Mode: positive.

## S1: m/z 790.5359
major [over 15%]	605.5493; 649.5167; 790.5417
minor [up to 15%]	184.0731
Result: Best ion formula, uncertain: C45H77NO8P+. Observed at 385 s.

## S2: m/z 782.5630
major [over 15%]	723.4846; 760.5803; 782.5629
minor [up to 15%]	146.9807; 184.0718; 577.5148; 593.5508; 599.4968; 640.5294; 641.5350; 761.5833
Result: Best ion formula, uncertain: C42H82NNaO8P+. Observed at 405 s.

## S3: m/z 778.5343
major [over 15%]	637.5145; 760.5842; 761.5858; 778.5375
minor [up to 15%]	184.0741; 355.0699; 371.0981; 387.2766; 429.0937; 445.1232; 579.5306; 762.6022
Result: Composition C44H77NO8P+; not identified further. Observed at 399 s.

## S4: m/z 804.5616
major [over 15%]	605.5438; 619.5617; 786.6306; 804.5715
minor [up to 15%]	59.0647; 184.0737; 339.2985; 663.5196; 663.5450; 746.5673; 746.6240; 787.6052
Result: Best ion formula, uncertain: C45H84KNO6P+. Another ion of the same compound would help confirm this. Observed at 408 s.

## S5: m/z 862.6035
major [over 15%]	764.6388 [C46H86NO7+]; 862.6129 [C46H88NO11S+ precursor]
minor [up to 15%]	161.0961 [C11H13O+]; 184.0732 [C9H12O4+•]; 186.0829; 262.0547; 262.2508; 264.2668 [C18H34N+]; 341.0155; 355.0684 [C12H19O10S+]; 429.0815; 445.1217; 584.5801 [C37H78NOS+]; 586.5834; 602.5854 [C40H76NO2+]; 620.5844; 651.1394; 667.1745; 677.5442; 780.5367; 782.6398; 802.4750; 804.5761; 806.5811 [C43H84NO10S+]; 827.1999; 827.2541
Result: [M+H]+ of SHexCer 40:2;O2, C46H87NO11S. A better scan would help confirm this. Confidence 0.92. Observed at 386 s.

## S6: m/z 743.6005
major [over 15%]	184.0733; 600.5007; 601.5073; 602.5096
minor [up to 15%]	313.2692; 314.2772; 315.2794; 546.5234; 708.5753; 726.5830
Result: Composition C42H84N2O6P+; not identified further. A better scan would help confirm this. Observed at 385 s.

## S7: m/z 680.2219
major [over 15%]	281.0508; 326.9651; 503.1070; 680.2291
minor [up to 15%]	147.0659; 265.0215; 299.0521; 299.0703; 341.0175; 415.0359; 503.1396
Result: Reads as siloxane background ion. Confidence 0.95. Observed at 387 s.

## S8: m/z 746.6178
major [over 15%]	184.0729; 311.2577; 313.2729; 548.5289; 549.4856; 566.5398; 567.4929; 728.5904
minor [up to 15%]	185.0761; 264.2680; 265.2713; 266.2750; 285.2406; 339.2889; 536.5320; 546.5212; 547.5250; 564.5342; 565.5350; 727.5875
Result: Ranked ion formulas (unconfirmed): C46H85NO4P+ (score 0.10, explains 88%). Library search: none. Observed at 398 s.

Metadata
Sample metadata: run type: pooled QC; method: positive ion mode
Dataset: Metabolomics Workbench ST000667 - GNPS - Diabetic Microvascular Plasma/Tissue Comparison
